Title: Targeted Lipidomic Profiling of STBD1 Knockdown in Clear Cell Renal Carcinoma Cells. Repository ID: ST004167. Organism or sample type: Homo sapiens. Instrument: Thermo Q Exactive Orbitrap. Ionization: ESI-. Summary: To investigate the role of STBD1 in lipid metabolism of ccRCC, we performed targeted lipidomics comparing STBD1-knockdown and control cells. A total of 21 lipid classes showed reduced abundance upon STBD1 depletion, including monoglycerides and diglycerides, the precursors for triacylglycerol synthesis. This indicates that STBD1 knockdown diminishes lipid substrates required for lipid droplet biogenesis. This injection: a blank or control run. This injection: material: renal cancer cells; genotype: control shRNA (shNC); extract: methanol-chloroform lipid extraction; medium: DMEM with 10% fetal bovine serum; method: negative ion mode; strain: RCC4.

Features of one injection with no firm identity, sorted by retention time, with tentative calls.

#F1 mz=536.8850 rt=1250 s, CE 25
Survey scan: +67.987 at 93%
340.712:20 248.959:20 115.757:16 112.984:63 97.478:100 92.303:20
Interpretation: Reads as inorganic or metal-containing ion. A better scan would help confirm this. Confidence 0.78.

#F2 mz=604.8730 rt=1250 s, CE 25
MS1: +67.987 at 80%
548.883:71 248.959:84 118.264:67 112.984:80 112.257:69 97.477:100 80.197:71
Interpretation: Reads as inorganic or metal-containing ion. A better scan would help confirm this. Confidence 0.78.

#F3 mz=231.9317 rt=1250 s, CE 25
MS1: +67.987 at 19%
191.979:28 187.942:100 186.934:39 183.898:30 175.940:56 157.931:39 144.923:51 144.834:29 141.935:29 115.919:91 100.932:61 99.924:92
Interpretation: Reads as inorganic or metal-containing ion. Confidence 0.80.

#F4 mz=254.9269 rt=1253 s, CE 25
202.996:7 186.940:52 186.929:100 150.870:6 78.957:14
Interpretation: Reads as inorganic or metal-containing ion. Confidence 0.80. The spectrum may be mixed.

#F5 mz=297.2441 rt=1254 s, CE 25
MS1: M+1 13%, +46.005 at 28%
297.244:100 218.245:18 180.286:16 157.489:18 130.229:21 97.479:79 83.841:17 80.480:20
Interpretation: Best ion formula, uncertain: C18H33O3-. May be an in-source fragment. Much of the strong signal is not assigned to this ion.

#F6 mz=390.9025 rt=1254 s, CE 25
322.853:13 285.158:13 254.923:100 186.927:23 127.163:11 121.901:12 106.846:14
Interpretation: Probably not a sample metabolite as such: salt cluster ion, C2H7N2O13Na2K2-. A better scan would help confirm this. Confidence 0.95. The spectrum may be mixed.

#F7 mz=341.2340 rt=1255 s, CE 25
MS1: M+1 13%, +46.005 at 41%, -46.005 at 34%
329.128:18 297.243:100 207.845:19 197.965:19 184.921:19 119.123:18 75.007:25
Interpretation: Ion formula C19H33O5-; adduct and structure open. A better scan would help confirm this. Much of the strong signal is not assigned to this ion.

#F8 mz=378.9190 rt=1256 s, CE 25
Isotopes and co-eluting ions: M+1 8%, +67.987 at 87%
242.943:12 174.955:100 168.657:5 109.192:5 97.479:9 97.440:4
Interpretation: Reads as inorganic or metal-containing ion. Confidence 0.80.

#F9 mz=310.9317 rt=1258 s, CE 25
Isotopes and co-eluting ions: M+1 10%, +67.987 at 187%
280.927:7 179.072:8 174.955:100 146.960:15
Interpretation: Reads as inorganic or metal-containing ion. Confidence 0.65.

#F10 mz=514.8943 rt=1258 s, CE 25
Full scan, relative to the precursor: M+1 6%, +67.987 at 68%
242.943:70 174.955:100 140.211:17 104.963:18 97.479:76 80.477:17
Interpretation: Reads as inorganic or metal-containing ion. A better scan would help confirm this. Confidence 0.78.

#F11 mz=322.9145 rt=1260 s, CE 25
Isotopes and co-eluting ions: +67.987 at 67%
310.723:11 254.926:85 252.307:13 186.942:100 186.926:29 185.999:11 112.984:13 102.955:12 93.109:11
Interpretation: Probably not a sample metabolite as such: salt cluster ion, C2H6O7F3Na2K2-. A better scan would help confirm this. Confidence 0.95.

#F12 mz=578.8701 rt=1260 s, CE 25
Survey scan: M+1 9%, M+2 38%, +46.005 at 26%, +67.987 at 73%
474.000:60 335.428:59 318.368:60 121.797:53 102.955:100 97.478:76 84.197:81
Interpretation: Reads as inorganic or metal-containing ion. A better scan would help confirm this. Confidence 0.78.

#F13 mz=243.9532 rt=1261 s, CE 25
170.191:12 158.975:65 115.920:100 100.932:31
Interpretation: Reads as inorganic or metal-containing ion. Confidence 0.80.

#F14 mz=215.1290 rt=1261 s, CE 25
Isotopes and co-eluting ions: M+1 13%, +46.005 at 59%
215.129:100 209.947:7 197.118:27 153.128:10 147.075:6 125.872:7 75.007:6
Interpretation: C11H19O4-; most likely C11H20O4 as [M-H]-. No structure assigned. A better scan would help confirm this. Confidence 0.91.
Peak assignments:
215.129 = C11H19O4- (precursor)
197.118 = C11H17O3- (loss of H2O)
153.128 = C10H17O- (loss of CH2O3)
Chance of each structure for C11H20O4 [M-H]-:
40% Undecanedioic acid, O=C(O)CCCCCCCCCC(=O)O
60% other

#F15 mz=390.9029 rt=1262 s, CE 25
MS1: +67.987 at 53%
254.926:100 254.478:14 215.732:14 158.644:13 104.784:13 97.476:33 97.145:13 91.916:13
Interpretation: Probably not a sample metabolite as such: salt cluster ion, C2H7N2O13Na2K2-. A better scan would help confirm this. Confidence 0.95.

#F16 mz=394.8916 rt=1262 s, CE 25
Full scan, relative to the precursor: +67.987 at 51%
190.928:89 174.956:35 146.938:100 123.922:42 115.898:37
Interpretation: Reads as inorganic or metal-containing ion. Confidence 0.65.

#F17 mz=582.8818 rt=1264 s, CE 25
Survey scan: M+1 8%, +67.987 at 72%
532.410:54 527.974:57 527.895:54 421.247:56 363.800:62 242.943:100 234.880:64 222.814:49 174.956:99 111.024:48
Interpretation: Reads as inorganic or metal-containing ion. Confidence 0.65.

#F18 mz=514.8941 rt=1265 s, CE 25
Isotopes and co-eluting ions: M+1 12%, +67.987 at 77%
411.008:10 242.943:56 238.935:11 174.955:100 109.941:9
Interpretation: Reads as inorganic or metal-containing ion. Confidence 0.65.

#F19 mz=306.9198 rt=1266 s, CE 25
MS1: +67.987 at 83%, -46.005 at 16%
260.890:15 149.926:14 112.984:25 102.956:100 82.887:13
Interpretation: Reads as inorganic or metal-containing ion. Confidence 0.80.

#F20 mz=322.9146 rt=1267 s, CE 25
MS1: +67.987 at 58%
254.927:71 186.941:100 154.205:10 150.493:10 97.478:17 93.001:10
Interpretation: Probably not a sample metabolite as such: salt cluster ion, C2H6O7F3Na2K2-. A better scan would help confirm this. Confidence 0.95.

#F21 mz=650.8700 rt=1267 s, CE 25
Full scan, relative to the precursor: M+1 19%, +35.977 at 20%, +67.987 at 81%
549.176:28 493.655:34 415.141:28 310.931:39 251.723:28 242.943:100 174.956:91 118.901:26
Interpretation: Reads as inorganic or metal-containing ion. A better scan would help confirm this. Confidence 0.78.

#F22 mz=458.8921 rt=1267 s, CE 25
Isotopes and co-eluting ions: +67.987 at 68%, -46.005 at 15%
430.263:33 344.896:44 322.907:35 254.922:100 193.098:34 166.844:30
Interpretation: Reads as inorganic or metal-containing ion. Confidence 0.80.

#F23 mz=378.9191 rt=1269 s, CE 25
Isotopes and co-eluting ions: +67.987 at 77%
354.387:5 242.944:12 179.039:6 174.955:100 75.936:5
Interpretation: Reads as inorganic or metal-containing ion. Confidence 0.65.

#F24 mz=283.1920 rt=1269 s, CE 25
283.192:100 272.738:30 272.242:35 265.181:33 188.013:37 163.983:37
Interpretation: Best ion formula, uncertain: C16H27O4-. A better scan would help confirm this. The spectrum may be mixed.

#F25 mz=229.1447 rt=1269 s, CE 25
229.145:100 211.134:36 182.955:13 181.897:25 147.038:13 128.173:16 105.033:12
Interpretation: Ion formula C12H21O4-; adduct and structure open. A better scan would help confirm this.
